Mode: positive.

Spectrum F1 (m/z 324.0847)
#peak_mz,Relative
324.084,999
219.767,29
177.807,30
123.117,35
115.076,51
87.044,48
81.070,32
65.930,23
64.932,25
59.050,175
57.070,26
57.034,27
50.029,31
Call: Best ion formula, uncertain: C16H15NNaO5+. Another ion of the same compound would help confirm this. Eluted at 3.1 min.
Assigned peaks: 324.084 = precursor; 115.076 = C6H11O2+; 87.044 = C4H7O2+; 81.070 = C6H9+; 59.050 = C3H7O+; 57.070 = C4H9+; 57.034 = C3H5O+

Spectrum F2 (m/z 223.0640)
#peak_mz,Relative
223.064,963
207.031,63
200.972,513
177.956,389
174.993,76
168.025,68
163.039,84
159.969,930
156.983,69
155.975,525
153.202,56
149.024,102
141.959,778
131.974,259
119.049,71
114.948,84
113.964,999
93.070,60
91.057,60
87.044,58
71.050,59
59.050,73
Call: Reads as inorganic or metal-containing ion. This scan alone may not settle the call. Eluted at 3.1 min.

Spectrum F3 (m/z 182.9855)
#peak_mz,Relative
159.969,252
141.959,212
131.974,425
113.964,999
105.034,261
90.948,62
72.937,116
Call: Reads as inorganic or metal-containing ion. Eluted at 3.1 min.

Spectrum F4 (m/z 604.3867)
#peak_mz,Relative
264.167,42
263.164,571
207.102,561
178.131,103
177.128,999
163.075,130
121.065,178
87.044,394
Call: Likely Cc1cc(CCC(=O)OCCOCCOCCOC(=O)CCc2cc(C)c(O)c(C(C)(C)C)c2)cc(C(C)(C)C)c1O (C34H50O8, [M+NH4]+). Likely class: Benzene and substituted derivatives. Eluted at 3.2 min.
Assigned peaks: 263.164 = C16H23O3+ (*CCOC(=O)CCc1cc(C)c(O)c(C(C)(C)C)c1); 207.102 = C12H15O3+; 177.128 = C12H17O+ (*Cc1cc(C)c(O)c(C(C)(C)C)c1); 163.075 = C10H11O2+; 121.065 = C8H9O+; 87.044 = C4H7O2+
Possible structures for C34H50O8 [M+NH4]+ (probability): 0.85 Cc1cc(CCC(=O)OCCOCCOCCOC(=O)CCc2cc(C)c(O)c(C(C)(C)C)c2)cc(C(C)(C)C)c1O; 0.15 other

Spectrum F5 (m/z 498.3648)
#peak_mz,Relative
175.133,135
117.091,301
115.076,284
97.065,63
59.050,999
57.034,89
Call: Likely formula C24H48O9 ([M+NH4]+, ion C24H52NO9+). Likely class: Organooxygen compounds. Eluted at 3.2 min.
Assigned peaks: 175.133 = C9H19O3+; 117.091 = C6H13O2+; 115.076 = C6H11O2+; 97.065 = C6H9O+; 59.050 = C3H7O+; 57.034 = C3H5O+

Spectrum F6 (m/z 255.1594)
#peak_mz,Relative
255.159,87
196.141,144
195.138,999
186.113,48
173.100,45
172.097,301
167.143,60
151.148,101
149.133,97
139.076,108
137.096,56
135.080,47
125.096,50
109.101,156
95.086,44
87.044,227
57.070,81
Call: Likely formula C14H22O4 ([M+H]+, ion C14H23O4+). Eluted at 3.2 min.
Assigned peaks: 255.159 = precursor; 195.138 = C12H19O2+; 167.143 = C11H19O+; 151.148 = C11H19+; 149.133 = C11H17+; 139.076 = C8H11O2+; 137.096 = C9H13O+; 135.080 = C9H11O+; 125.096 = C8H13O+; 109.101 = C8H13+; 95.086 = C7H11+; 87.044 = C4H7O2+; 57.070 = C4H9+

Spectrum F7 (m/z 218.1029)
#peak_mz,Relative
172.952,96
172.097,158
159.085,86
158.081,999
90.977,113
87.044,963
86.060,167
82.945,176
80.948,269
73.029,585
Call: Likely formula C9H15NO5 ([M+H]+, ion C9H16NO5+). Eluted at 3.2 min.
Assigned peaks: 172.097 = C8H14NO3+; 158.081 = C7H12NO3+; 87.044 = C4H7O2+; 86.060 = C4H8NO+; 73.029 = C3H5O2+

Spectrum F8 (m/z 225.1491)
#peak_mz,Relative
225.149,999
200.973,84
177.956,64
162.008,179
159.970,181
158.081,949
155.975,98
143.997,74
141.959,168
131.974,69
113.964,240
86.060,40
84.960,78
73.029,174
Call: Ion formula C13H21O3+; adduct and structure open. This scan alone may not settle the call. Much of the strong signal is not assigned to this ion. Eluted at 3.2 min.

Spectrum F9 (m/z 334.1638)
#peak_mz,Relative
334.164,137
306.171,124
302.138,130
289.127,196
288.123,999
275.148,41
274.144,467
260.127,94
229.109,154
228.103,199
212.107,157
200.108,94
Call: Likely formula C18H23NO5 ([M+H]+, ion C18H24NO5+). Eluted at 3.2 min.
Assigned peaks: 334.164 = precursor; 306.171 = C17H24NO4+; 302.138 = C17H20NO4+; 288.123 = C16H18NO4+; 274.144 = C16H20NO3+; 260.127 = C15H18NO3+; 229.109 = C14H15NO2+•; 228.103 = C14H14NO2+; 212.107 = C14H14NO+; 200.108 = C13H14NO+

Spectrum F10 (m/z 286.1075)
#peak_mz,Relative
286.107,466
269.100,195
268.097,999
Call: Likely Coumarin 343, O=C(O)c1cc2cc3c4c(c2oc1=O)CCCN4CCC3 (C16H15NO4, [M+H]+). Likely class: Coumarins and derivatives. Eluted at 3.2 min.
Assigned peaks: 286.107 = precursor; 268.097 = C16H14NO3+
Possible structures for C16H15NO4 [M+H]+ (probability): 0.75 Coumarin 343, O=C(O)c1cc2cc3c4c(c2oc1=O)CCCN4CCC3; 0.25 other

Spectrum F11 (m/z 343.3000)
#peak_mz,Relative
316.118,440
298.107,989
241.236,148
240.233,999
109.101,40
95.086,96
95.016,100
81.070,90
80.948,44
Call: Small ions: 95.086 C7H11+, 81.070 C6H9+. Eluted at 3.2 min.

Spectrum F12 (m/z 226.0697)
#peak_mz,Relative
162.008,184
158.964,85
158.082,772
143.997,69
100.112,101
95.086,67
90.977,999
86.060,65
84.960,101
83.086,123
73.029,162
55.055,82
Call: Small ions: 95.086 C7H11+, 86.060 C4H8NO+, 83.086 C6H11+, 73.029 C3H5O2+, 55.055 C4H7+. Eluted at 3.2 min.

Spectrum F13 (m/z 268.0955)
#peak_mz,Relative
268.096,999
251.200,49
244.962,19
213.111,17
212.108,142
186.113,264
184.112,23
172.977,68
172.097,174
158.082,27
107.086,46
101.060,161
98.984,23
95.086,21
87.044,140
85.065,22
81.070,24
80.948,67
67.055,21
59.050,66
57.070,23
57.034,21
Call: Best ion formula, uncertain: C16H14NO3+. This scan alone may not settle the call. Eluted at 3.3 min.

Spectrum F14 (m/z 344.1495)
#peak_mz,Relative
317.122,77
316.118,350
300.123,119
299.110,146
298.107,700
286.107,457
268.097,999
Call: Likely formula C19H21NO5 ([M+H]+, ion C19H22NO5+). Eluted at 3.3 min.
Assigned peaks: 316.118 = C17H18NO5+; 300.123 = C17H18NO4+; 298.107 = C17H16NO4+; 286.107 = C16H16NO4+; 268.097 = C16H14NO3+

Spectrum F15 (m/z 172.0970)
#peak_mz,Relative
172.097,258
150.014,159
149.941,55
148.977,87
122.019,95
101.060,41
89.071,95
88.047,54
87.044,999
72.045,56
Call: Best ion formula, uncertain: C8H14NO3+. Eluted at 3.3 min.
Assigned peaks: 172.097 = precursor; 101.060 = C5H9O2+; 87.044 = C4H7O2+; 72.045 = C3H6NO+

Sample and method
Organism or sample type: Homo sapiens
MS platform: Q Exactive
Method: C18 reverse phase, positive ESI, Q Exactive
Run type: standard
Extract: ethanol-water (9:1)
